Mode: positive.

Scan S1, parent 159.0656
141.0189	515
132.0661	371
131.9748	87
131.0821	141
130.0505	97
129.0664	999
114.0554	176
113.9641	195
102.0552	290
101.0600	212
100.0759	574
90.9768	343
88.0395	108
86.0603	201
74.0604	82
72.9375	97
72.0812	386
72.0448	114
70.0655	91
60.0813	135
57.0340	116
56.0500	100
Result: Tentative composition C7H11O4+. Possibly formed in the source. Some main peaks are unassigned, so the spectrum may be mixed. tR 37 s.

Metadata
Organism or sample type: Mus musculus
MS platform: Q Exactive
Preparation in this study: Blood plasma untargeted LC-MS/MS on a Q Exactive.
Sample: material: blood plasma; time: 10 weeks
Study: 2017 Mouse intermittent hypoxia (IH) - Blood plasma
